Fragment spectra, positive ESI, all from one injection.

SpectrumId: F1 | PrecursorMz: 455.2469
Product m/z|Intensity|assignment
267.1755|100|C19H23O+
295.1683|93|
279.1740|65|C20H23O+
297.1841|63|C20H25O2+
83.0483|44|C5H7O+
251.1442|39|C18H19O+
251.1795|38|C19H23+
313.1778|34|
277.1585|29|C20H21O+
395.2232|27|C25H31O4+
209.1326|23|C16H17+
296.1744|19|
269.1896|19|C19H25O+
225.1261|18|C16H17O+
268.1766|17|
327.1948|16|C21H27O3+
355.1910|16|C22H27O4+
237.1273|16|C17H17O+
253.1208|16|C17H17O2+
249.1631|16|C19H21+
209.0900|15|
173.0972|14|C12H13O+
Call: Tentative composition C27H35O6+. A better scan would help confirm this. Confidence 0.70. Elutes at 239 s.

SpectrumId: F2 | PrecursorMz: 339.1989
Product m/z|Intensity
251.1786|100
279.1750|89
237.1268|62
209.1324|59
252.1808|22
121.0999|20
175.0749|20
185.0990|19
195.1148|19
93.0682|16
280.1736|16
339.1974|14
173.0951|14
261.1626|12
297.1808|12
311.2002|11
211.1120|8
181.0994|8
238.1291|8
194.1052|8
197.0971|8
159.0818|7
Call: Reads as calcium adduct ion (CaC15H36O3Cl+). Confidence 0.52. Elutes at 239 s.

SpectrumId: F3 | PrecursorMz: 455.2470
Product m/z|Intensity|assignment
267.1733|100|C19H23O+
295.1687|84|
313.1787|49|
297.1833|45|C20H25O2+
83.0486|36|C5H7O+
251.1435|35|C18H19O+
279.1741|31|C20H23O+
251.1767|26|C19H23+
277.1573|25|C20H21O+
253.1199|22|C17H17O2+
395.2196|20|C25H31O4+
327.1944|17|C21H27O3+
268.1783|16|
355.1875|15|C22H27O4+
249.1637|15|C19H21+
269.1887|14|C19H25O+
296.1725|14|
237.1252|12|C17H17O+
209.1306|12|C16H17+
171.1153|10|C13H15+
197.1300|10|C15H17+
357.2061|9|C22H29O4+
Call: Tentative composition C27H35O6+. A better scan would help confirm this. Confidence 0.74. Elutes at 244 s.

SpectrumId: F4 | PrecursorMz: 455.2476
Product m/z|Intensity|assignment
295.1682|100|
267.1736|97|C19H23O+
297.1849|64|C20H25O2+
83.0485|47|C5H7O+
313.1799|46|
251.1436|40|C18H19O+
279.1738|37|C20H23O+
277.1575|33|C20H21O+
395.2190|32|C25H31O4+
251.1803|26|C19H23+
327.1961|24|C21H27O3+
296.1700|21|
268.1756|16|
355.1885|15|C22H27O4+
249.1622|14|C19H21+
269.1884|12|C19H25O+
225.1265|12|C16H17O+
253.1232|11|C17H17O2+
253.1580|11|C18H21O+
239.1810|11|C18H23+
237.1277|10|C17H17O+
314.1827|9|
Call: Tentative composition C27H35O6+. A better scan would help confirm this. Confidence 0.68. Elutes at 245 s.

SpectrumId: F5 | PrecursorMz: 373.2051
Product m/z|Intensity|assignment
313.1792|100|
295.1685|35|
217.1220|28|C14H17O2+
314.1828|23|
267.1737|10|C19H23O+
199.1113|10|C14H15O+
123.0809|9|C8H11O+
355.1886|9|C22H27O4+
296.1732|7|
253.1219|6|C17H17O2+
277.1582|6|C20H21O+
225.1268|5|C16H17O+
149.0953|4|C10H13O+
218.1259|4|
133.1011|4|
123.0432|4|
189.1286|4|
171.1167|3|
177.0909|3|
211.1125|3|
191.1075|3|
249.1614|3|
Call: Likely formula C22H28O5 ([M+H]+, ion C22H29O5+). Confidence 0.72. Elutes at 246 s.

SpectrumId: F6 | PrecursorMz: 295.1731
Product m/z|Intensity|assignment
295.1688|100|
267.1736|32|C19H23O+
277.1584|15|C20H21O+
225.1270|12|C16H17O+
253.1216|12|C17H17O2+
211.1109|10|C15H15O+
249.1624|8|C19H21+
239.1065|7|C16H15O2+
207.1187|7|C16H15+
268.1776|6|
239.1406|6|C17H19O+
171.1158|5|C13H15+
173.0966|5|C12H13O+
235.1110|5|C17H15O+
197.0932|5|
135.0791|5|C9H11O+
199.1112|5|C14H15O+
193.1002|5|C15H13+
183.1175|4|C14H15+
212.1200|4|
171.0791|4|C12H11O+
221.1323|4|C17H17+
Call: Tentative composition C20H23O2+. Confidence 0.80. Elutes at 248 s.

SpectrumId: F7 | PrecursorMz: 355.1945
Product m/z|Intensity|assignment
355.1895|100|C22H27O4+ (precursor)
295.1682|15|
267.1745|9|C19H23O+
313.1801|7|
277.1589|4|C20H21O+
225.1275|4|C16H17O+
296.1711|3|
297.1817|3|C20H25O2+
211.1107|3|C15H15O+
253.1208|2|C17H17O2+
249.1651|2|C19H21+
227.1087|2|C15H15O2+
183.1165|2|C14H15+
314.1861|2|
197.1337|1|C15H17+
207.1174|1|C16H15+
268.1804|1|
239.1069|1|C16H15O2+
173.0972|1|C12H13O+
239.1792|1|C18H23+
157.1010|1|C12H13+
199.1096|1|C14H15O+
Call: Tentative composition C22H27O4+. Confidence 0.79. Elutes at 249 s.

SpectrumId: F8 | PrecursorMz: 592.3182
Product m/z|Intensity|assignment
515.2627|100|C29H39O8+
83.0486|91|C5H7O+
295.1687|77|
313.1794|63|
267.1739|58|C19H23O+
516.2658|36|
285.1848|31|C19H25O2+
161.0959|23|C11H13O+
277.1579|19|C20H21O+
355.1888|19|C22H27O4+
229.1588|18|C16H21O+
249.1637|17|C19H21+
225.1272|16|C16H17O+
296.1716|16|
239.1428|15|C17H19O+
201.1274|14|C14H17O+
187.1120|14|C13H15O+
373.1982|14|C22H29O5+
314.1821|13|
331.1895|13|C20H27O4+
268.1779|13|
229.1219|12|C15H17O2+
Call: Tentative composition C31H46NO10+. This spectrum alone may not be enough to confirm it. Confidence 0.64. Elutes at 250 s.

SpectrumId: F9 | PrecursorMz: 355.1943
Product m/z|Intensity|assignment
355.1895|100|C22H27O4+ (precursor)
295.1676|17|
313.1773|7|
267.1743|7|C19H23O+
296.1720|4|
277.1560|4|C20H21O+
211.1118|4|C15H15O+
225.1268|3|C16H17O+
297.1807|2|
249.1627|2|C19H21+
227.1079|2|C15H15O2+
253.1216|2|C17H17O2+
197.1310|2|C15H17+
183.1189|2|
209.0882|2|
207.1142|1|C16H15+
268.1803|1|
239.1765|1|C18H23+
314.1854|1|
226.1358|1|
171.0793|1|C12H11O+
239.1039|1|C16H15O2+
Call: Tentative composition C22H27O4+. Confidence 0.79. Elutes at 250 s.

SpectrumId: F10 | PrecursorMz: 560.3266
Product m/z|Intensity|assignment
88.0753|100|
131.0485|57|C9H7O+
313.1790|22|
295.1676|9|
267.1735|7|C19H23O+
89.0779|4|
285.1879|4|
103.0525|3|
314.1823|3|
277.1572|2|
225.1623|2|
229.1570|2|
201.1312|2|
249.1621|2|
253.1207|2|
229.1216|2|
253.1564|2|
239.1414|2|
331.1897|2|
199.1138|1|
495.2296|1|
355.1866|1|
Call: Tentative composition C31H46NO8+. A better scan would help confirm this. Confidence 0.71. Elutes at 252 s.

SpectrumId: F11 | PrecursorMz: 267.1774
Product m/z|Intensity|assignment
267.1742|100|C19H23O+ (precursor)
239.1799|19|C18H23+
211.1102|17|C15H15O+
225.1313|11|
197.1329|10|C15H17+
171.1176|10|C13H15+
249.1607|5|C19H21+
207.1138|4|
145.1003|4|C11H13+
183.1216|3|
169.1038|3|
224.1199|3|
161.0971|3|C11H13O+
209.1359|3|
225.1584|3|
226.1354|3|
109.1004|2|C8H13+
240.1801|2|
212.1168|2|
199.1132|2|C14H15O+
107.0856|2|C8H11+
157.1019|2|C12H13+
Call: Tentative composition C19H23O+. Confidence 0.80. Elutes at 252 s.

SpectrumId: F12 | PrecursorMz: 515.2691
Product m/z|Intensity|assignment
313.1792|100|
314.1826|99|
295.1669|52|
83.0486|45|C5H7O+
515.2654|32|C29H39O8+ (precursor)
267.1740|30|C19H23O+
296.1711|24|
315.1871|20|
285.1882|12|
161.0935|10|
239.1434|9|C17H19O+
277.1589|9|C20H21O+
249.1653|9|C19H21+
278.1596|9|
225.1327|9|C9H21O6+
355.1909|8|C22H27O4+
253.1266|8|C10H21O7+
239.1772|8|C18H23+
269.1527|8|C18H21O2+
268.1775|7|
339.1768|7|C18H27O6+
286.1882|7|
Call: Tentative composition C29H39O8+. A better scan would help confirm this. Confidence 0.70. Elutes at 254 s.

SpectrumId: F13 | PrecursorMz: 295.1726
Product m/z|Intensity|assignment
295.1688|100|
267.1719|21|C19H23O+
225.1273|13|C16H17O+
277.1574|13|C20H21O+
173.0958|10|C12H13O+
157.1002|10|C12H13+
279.1749|9|
161.0964|9|C11H13O+
249.1636|8|C19H21+
211.1104|8|C15H15O+
143.0898|8|
211.1483|8|C16H19+
253.1211|7|C17H17O2+
268.1815|7|
239.1059|6|C16H15O2+
239.1810|6|C18H23+
135.0816|6|C9H11O+
237.1321|6|
193.0992|6|C15H13+
241.1921|6|
91.0537|5|C7H7+
197.1298|5|C15H17+
Call: Tentative composition C20H23O2+. A better scan would help confirm this. Confidence 0.82. Elutes at 255 s.

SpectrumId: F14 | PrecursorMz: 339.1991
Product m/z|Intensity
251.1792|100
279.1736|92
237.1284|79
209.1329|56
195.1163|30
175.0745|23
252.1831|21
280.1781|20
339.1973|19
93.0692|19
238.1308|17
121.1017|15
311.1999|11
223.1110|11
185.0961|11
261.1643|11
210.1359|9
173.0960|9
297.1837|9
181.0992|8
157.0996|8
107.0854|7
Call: Reads as calcium adduct ion (CaC15H36O3Cl+). Confidence 0.52. Elutes at 255 s.

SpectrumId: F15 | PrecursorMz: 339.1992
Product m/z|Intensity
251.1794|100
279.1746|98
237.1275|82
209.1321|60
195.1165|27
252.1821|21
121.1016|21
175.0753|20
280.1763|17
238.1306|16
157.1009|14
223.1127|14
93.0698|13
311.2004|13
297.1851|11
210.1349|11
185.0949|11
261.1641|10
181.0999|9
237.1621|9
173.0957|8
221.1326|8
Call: Reads as calcium adduct ion (CaC15H36O3Cl+). Confidence 0.52. Elutes at 257 s.

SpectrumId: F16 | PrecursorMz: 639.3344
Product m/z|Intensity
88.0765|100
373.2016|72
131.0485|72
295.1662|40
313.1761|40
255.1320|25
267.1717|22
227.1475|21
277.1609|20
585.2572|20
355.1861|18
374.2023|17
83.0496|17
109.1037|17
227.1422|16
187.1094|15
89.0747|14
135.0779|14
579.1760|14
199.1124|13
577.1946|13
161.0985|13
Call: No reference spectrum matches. Formula: undetermined. Low-mass fragments fit 88.0765 C4H10NO+. Elutes at 260 s.

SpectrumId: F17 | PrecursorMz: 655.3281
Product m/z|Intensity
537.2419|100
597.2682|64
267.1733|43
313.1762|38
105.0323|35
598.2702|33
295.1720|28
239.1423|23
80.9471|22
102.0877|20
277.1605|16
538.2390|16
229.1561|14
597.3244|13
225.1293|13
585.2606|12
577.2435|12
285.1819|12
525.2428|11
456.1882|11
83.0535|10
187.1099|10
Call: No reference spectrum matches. Formula: undetermined. Elutes at 266 s.

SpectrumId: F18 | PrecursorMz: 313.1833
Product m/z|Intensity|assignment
313.1788|100|
295.1700|18|
267.1744|9|C19H23O+
227.1454|8|
225.1261|7|C16H17O+
255.1365|7|C17H19O2+
171.0810|6|C12H11O+
237.1289|6|C17H17O+
229.1566|6|C16H21O+
285.1808|5|
157.1003|5|C12H13+
123.0801|5|C8H11O+
183.1171|5|C14H15+
199.1138|5|
249.1675|5|
211.1124|5|C15H15O+
217.1223|4|C14H17O2+
228.1484|4|
187.1141|4|
239.1781|4|C18H23+
253.1191|4|C17H17O2+
277.1619|3|
Call: Tentative composition C20H25O3+. A better scan would help confirm this. Confidence 0.83. Elutes at 267 s.

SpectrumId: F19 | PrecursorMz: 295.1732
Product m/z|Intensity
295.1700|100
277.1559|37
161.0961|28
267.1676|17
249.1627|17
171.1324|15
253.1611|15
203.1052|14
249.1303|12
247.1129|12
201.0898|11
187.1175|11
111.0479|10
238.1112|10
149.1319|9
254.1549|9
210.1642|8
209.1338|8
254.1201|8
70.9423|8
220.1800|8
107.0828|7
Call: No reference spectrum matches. Formula: undetermined. Neutral losses: C2H2O to 253.1611, C2H6O to 249.1303. Elutes at 268 s.

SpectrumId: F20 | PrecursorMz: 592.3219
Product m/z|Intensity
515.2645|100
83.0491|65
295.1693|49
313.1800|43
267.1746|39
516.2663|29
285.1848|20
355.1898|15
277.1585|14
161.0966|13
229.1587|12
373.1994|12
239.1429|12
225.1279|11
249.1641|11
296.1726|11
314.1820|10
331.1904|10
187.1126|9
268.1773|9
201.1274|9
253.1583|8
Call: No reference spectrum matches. Candidate ion formulas, none certain: C28H51NO10P+, score 0.12. Elutes at 268 s.

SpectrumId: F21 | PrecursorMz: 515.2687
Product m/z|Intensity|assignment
83.0488|100|C5H7O+
515.2617|74|C29H39O8+ (precursor)
295.1691|72|
313.1787|70|
267.1740|51|C19H23O+
285.1850|29|C19H25O2+
277.1594|21|C20H21O+
314.1811|19|
161.0959|17|C11H13O+
355.1881|16|C22H27O4+
268.1752|15|
331.1935|15|C20H27O4+
249.1660|14|C19H21+
296.1708|14|
225.1246|14|C16H17O+
229.1565|13|C16H21O+
373.1970|12|C22H29O5+
187.1115|12|C13H15O+
239.1429|11|C17H19O+
455.2404|10|C27H35O6+
267.2048|10|
253.1571|10|C18H21O+
Call: Tentative composition C29H39O8+. Class: Prenol lipids. Confidence 0.80. Elutes at 268 s.

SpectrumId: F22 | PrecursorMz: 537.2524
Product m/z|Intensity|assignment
105.0337|100|C7H5O+
313.1808|38|
295.1688|31|
267.1758|26|C19H23O+
285.1859|25|C19H25O2+
88.0758|15|
253.1589|12|C18H21O+
229.1138|11|
277.1589|11|C20H21O+
355.1879|11|C22H27O4+
159.0793|10|C11H11O+
197.1388|9|
106.0340|8|
229.1581|7|C16H21O+
131.0498|7|C9H7O+
226.1325|7|
268.1764|7|
221.1353|7|C10H21O5+
255.1447|6|C10H23O7+
357.1991|6|
161.0952|6|C11H13O+
150.0971|5|
Call: Tentative composition C31H37O8+. A better scan would help confirm this. Confidence 0.70. Elutes at 269 s.

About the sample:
Organism or sample type: Euphorbia abdelkuri
Acquired on: Maxis II q-TOF
Preparation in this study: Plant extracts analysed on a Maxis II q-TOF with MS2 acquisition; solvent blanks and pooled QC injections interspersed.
Project: Various plant parts
MassIVE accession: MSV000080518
